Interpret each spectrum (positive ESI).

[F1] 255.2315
57.070 54 C4H9+
69.070 28 C5H9+
83.085 40 C6H11+
95.085 27 C7H11+
130.159 32
172.096 28
195.138 47
214.048 47
214.107 36
214.216 100
Call: Composition C16H31O2+; not identified further. tR 6.6 min.

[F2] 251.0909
59.049 30 C3H7O+
80.948 18
168.065 35
173.059 23 C11H9O2+ loss of C2H6O3
177.091 19 C11H13O2+ loss of C2H2O3
191.070 100 C11H11O3+ loss of C2H4O2
205.085 35 C12H13O3+ loss of CH2O2
210.076 24
233.081 47 C13H13O4+ loss of H2O
251.091 73 C13H15O5+ precursor
Call: Likely Citrinin, CC1=C2C(=COC(C)C2C)C(=O)C(C(=O)O)=C1O (C13H14O5, [M+H]+). tR 6.6 min.
Chance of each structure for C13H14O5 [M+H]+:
- Citrinin, CC1=C2C(=COC(C)C2C)C(=O)C(C(=O)O)=C1O: 0.82
- not listed: 0.18

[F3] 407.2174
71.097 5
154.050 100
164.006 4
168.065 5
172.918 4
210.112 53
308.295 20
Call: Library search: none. Formula candidates: C21H31N2O6+, score 0.50. Fragments with one fitting formula: 154.050 C7H8NO3+. tR 6.6 min.

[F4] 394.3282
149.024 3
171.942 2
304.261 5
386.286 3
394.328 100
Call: Tentative composition C22H45NNaO3+. Another ion of the same compound would help confirm this. tR 6.7 min.

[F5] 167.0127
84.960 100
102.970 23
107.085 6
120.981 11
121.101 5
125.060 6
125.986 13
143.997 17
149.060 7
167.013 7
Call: Reads as inorganic or metal-containing ion. tR 6.7 min.

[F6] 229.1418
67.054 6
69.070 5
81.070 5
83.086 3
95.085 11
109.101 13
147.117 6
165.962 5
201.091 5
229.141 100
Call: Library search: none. No formula scored well. Fragments with one fitting formula: 109.101 C8H13+, 95.085 C7H11+, 83.086 C6H11+, 81.070 C6H9+, 69.070 C5H9+, 67.054 C5H7+. tR 6.8 min.

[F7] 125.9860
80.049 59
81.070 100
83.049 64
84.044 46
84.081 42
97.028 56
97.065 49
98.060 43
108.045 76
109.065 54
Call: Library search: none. No formula scored well. tR 6.8 min.

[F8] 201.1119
57.070 34 C4H9+
79.054 30 C6H7+
102.091 31
119.085 33 C9H11+ loss of CH6O4
137.096 39 C9H13O+ loss of CH2O2 + H2O
155.096 33
157.057 69
165.091 100 C10H13O2+ loss of 2 H2O
183.103 58
201.113 51 C10H17O4+ precursor
Call: C10H17O4+; most likely C10H16O4 as [M+H]+. No structure assigned. tR 6.8 min.

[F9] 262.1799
90.977 14
95.085 4 C7H11+
124.039 12 C6H6NO2+
138.055 4 C7H8NO2+
166.086 4 C9H12NO2+ loss of C7H12
175.075 3 C11H11O2+ loss of C5H13N
216.018 8
217.085 5
221.080 7
262.180 100 C16H24NO2+ precursor
Call: C16H24NO2+; most likely C16H23NO2 as [M+H]+. No structure assigned. A better scan would help confirm this. tR 6.8 min.
Chance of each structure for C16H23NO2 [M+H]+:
- deoxy-PF1140, CC1CC(C)C2c3c(ccnc3O)OC(C)C2(C)C1: 0.07
- C=CC1(C)CC(C)CC(C)C1c1c(O)cc[nH]c1=O: 0.06
- CCC1CC(CC)C2C3CC(c4c(O)[nH]c(O)c43)C12: 0.03
- not listed: 0.84

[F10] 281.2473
67.054 60 C5H7+
69.070 100 C5H9+
81.070 90 C6H9+
83.085 97 C6H11+
95.086 81 C7H11+
97.101 90 C7H13+
109.101 69 C8H13+
121.101 56 C9H13+
175.148 74
245.154 58
Call: Composition C18H33O2+; not identified further. A better scan would help confirm this. tR 6.8 min.

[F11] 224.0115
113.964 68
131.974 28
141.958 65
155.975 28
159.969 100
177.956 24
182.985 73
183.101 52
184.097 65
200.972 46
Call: Likely iron adduct ion: FeC7H10N3O2+. tR 6.9 min.

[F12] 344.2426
77.081 7
101.023 9 C4H5O3+
102.091 100 C5H12NO+
109.101 10 C8H13+
123.116 13 C9H15+
145.101 7 C11H13+
173.134 6
244.154 38 C12H22NO4+
320.804 7
344.245 47 C18H34NO5+ precursor
Call: C18H34NO5+; most likely C18H33NO5 as [M+H]+. No structure assigned. Likely class: Fatty Acyls. A better scan would help confirm this. tR 6.9 min.
Chance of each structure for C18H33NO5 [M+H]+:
- CCCOC(=O)CCC(=O)OC1CC(C)(C)N(CCO)C(C)(C)C1 (in silico): 0.06
- CC(C)OC(=O)CCC(=O)OC1CC(C)(C)N(CCO)C(C)(C)C1 (in silico): 0.04
- not listed: 0.90

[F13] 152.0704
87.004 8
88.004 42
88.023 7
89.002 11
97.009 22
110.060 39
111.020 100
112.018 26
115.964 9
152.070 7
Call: Tentative composition C8H10NO2+. Much of the strong signal is not assigned to this ion. tR 6.9 min.

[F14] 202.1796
62.060 14 C2H8NO+
95.086 5 C7H11+
102.091 33 C5H12NO+
119.085 6
144.081 9
162.055 8
165.091 7
166.094 5
183.101 5
202.180 100 C11H24NO2+ precursor
Call: Likely 4-Hydroxy-1-(2-hydroxyethyl)-2,2,6,6-tetramethylpiperidine, CC1(C)CC(O)CC(C)(C)N1CCO (C11H23NO2, [M+H]+). A better scan would help confirm this. tR 6.9 min.
Chance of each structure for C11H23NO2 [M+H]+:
- 4-Hydroxy-1-(2-hydroxyethyl)-2,2,6,6-tetramethylpiperidine, CC1(C)CC(O)CC(C)(C)N1CCO: 0.73
- not listed: 0.27

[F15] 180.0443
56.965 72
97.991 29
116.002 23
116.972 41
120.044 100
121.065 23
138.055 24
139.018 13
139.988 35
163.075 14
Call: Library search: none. No formula scored well. tR 7.0 min.

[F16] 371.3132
55.055 7 C4H7+
57.070 17 C4H9+ from *CCCC
71.086 24 C5H11+
91.057 9
95.085 7 C7H11+
101.060 43 C5H9O2+
111.044 37 C6H7O2+
129.054 71 C6H9O3+
147.065 100 C6H11O4+
148.069 6
Call: Likely Di(2-ethylhexyl) adipate, CCCCC(CC)COC(=O)CCCCC(=O)OCC(CC)CCCC (C22H42O4, [M+H]+). Likely class: Fatty Acyls. tR 7.0 min.
Chance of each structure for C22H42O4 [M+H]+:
- Di(2-ethylhexyl) adipate, CCCCC(CC)COC(=O)CCCCC(=O)OCC(CC)CCCC: 0.89
- not listed: 0.11

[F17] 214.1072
57.070 10 C4H9+
85.065 8 C5H9O+
86.096 8 C5H12N+
88.076 6 C4H10NO+
131.930 5
149.940 12
172.097 100 C8H14NO3+ loss of C2H2O
172.956 7
196.096 5 C10H14NO3+ loss of H2O
214.107 23 C10H16NO4+ precursor
Call: C10H16NO4+; most likely C10H15NO4 as [M+H]+. No structure assigned. tR 7.0 min.

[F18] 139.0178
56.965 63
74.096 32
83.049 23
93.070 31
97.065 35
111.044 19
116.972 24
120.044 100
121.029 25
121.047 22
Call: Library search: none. No formula scored well. tR 7.1 min.

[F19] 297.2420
67.054 25 C5H7+
69.070 24 C5H9+
71.086 30 C5H11+
81.070 40 C6H9+
95.085 39 C7H11+
99.081 29 C6H11O+
232.927 38
250.938 23
256.263 100
279.231 43 C18H31O2+ loss of H2O
Call: Composition C18H33O3+; not identified further. tR 7.1 min.

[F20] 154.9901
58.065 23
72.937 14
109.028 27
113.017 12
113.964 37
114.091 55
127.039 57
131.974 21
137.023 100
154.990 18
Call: Likely iron adduct ion: FeC4H7N2O+. A better scan would help confirm this. tR 7.1 min.

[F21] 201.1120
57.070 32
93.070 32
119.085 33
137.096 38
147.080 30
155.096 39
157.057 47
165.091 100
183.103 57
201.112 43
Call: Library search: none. No formula scored well. Mass differences fit 2 H2O to 165.091, 3 H2O to 147.080, CH2O2 + H2O to 137.096. Fragments with one fitting formula: 137.096 C9H13O+, 93.070 C7H9+, 57.070 C4H9+. tR 7.1 min.

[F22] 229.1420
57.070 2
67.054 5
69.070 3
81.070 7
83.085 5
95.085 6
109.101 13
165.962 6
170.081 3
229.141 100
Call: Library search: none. No formula scored well. Mass differences fit C6H10O4 to 83.085. Fragments with one fitting formula: 109.101 C8H13+, 95.085 C7H11+, 83.085 C6H11+, 81.070 C6H9+, 69.070 C5H9+, 67.054 C5H7+, 57.070 C4H9+. tR 7.2 min.

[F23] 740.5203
69.070 10 C5H9+
81.070 9 C6H9+
95.085 11 C7H11+
120.966 9
306.279 100 C20H36NO+
307.282 14
313.274 7 C19H37O3+
337.274 10 C21H37O3+
433.233 7
551.502 9 C35H67O4+
Call: [M+H]+ of C41H74NO8P; a weak lead is LNAPE 18:2/N-18:2, CCCCCC=CCC=CCCCCCCCC(=O)NCCOP(=O)(O)OCC(O)COC(=O)CCCCCCCC=CCC=CCCCCC or something close to it. Likely class: Glycerophospholipids. tR 7.2 min.
Chance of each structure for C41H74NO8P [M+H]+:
- LNAPE 18:2/N-18:2, CCCCCC=CCC=CCCCCCCCC(=O)NCCOP(=O)(O)OCC(O)COC(=O)CCCCCCCC=CCC=CCCCCC: 0.60
- not listed: 0.40

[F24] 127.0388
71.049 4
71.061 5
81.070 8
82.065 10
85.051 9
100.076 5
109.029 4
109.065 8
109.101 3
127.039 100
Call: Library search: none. No formula scored well. Mass differences fit H2O to 109.029. Fragments with one fitting formula: 109.029 C6H5O2+, 71.049 C4H7O+. tR 7.2 min.

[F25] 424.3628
57.070 26 C4H9+
71.086 24 C5H11+
73.065 5 C4H9O+
85.101 16 C6H13+
89.060 100
133.086 58
177.112 16
239.149 32 C10H23O6+
407.338 33 C22H47O6+ loss of NH3
408.338 5
Call: Likely Laureth-5, CCCCCCCCCCCCOCCOCCOCCOCCOCCO or a close isomer (C22H46O6, [M+NH4]+). Likely class: Organooxygen compounds. tR 7.3 min.
Chance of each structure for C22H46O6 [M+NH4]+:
- Laureth-5, CCCCCCCCCCCCOCCOCCOCCOCCOCCO: 0.46
- CCCCCCCCCCC(C)OCCOCCOCCOCCOCCO: 0.17
- CCCCCCCCCC(CC)OCCOCCOCCOCCOCCO: 0.09
- CCCCCCCC(CCCC)OCCOCCOCCOCCOCCO: 0.04
- not listed: 0.24

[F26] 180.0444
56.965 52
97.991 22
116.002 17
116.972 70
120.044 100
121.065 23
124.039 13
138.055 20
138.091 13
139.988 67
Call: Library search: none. No formula scored well. tR 7.3 min.

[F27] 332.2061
91.054 41 C7H7+
107.085 33 C8H11+
109.101 30 C8H13+
135.117 31 C10H15+
152.034 52 C7H6NO3+
163.148 100 C12H19+
188.056 74 C7H10NO5+
287.056 17
304.192 34
314.175 15
Call: Tentative composition C16H30NO6+. The call may need more than this one scan. tR 7.3 min.

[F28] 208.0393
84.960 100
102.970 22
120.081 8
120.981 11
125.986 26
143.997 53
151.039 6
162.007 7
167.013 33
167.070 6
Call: Likely calcium adduct ion: CaC7H10N3O2+. A better scan would help confirm this. tR 7.4 min.

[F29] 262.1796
90.977 6
124.039 10 C6H6NO2+
138.055 3 C7H8NO2+
166.086 4 C9H12NO2+ loss of C7H12
192.101 3 C11H14NO2+ loss of C5H10
216.018 3
217.086 5
221.080 7
245.080 3
262.180 100 C16H24NO2+ precursor
Call: C16H24NO2+; most likely C16H23NO2 as [M+H]+. No structure assigned. A better scan would help confirm this. tR 7.4 min.
Chance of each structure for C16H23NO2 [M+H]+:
- deoxy-PF1140, CC1CC(C)C2c3c(ccnc3O)OC(C)C2(C)C1: 0.07
- C=CC1(C)CC(C)CC(C)C1c1c(O)cc[nH]c1=O: 0.06
- CCC1CC(CC)C2C3CC(c4c(O)[nH]c(O)c43)C12: 0.03
- not listed: 0.84

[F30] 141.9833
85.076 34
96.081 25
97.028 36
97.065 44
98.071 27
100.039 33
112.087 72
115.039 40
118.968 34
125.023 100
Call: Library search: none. No formula scored well. tR 7.4 min.

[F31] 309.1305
55.055 1 C4H7+
81.070 1 C6H9+
95.085 1 C7H11+
98.060 1
309.130 100 C14H22NaO6+ precursor
Call: Tentative composition C14H22NaO6+. A better scan would help confirm this. tR 7.4 min.

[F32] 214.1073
57.070 10 C4H9+
85.065 7 C5H9O+
86.096 8 C5H12N+
88.076 5 C4H10NO+
149.940 12
172.097 100 C8H14NO3+ loss of C2H2O
172.956 7
173.100 4
196.097 5 C10H14NO3+ loss of H2O
214.107 25 C10H16NO4+ precursor
Call: C10H16NO4+; most likely C10H15NO4 as [M+H]+. No structure assigned. tR 7.4 min.

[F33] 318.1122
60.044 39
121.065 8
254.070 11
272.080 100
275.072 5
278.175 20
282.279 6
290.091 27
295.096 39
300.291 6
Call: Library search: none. No formula scored well. Fragments with one fitting formula: 121.065 C8H9O+, 60.044 C2H6NO+. tR 7.4 min.

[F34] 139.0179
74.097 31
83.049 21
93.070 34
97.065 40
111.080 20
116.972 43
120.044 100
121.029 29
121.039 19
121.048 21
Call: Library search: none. No formula scored well. tR 7.4 min.

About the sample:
MS platform: Q Exactive
Sample: run type: standard; method: C18 reverse phase, positive ESI, Q Exactive; extract: ethyl acetate
Title: Chemical and Genetic Fungal Diversity
MassIVE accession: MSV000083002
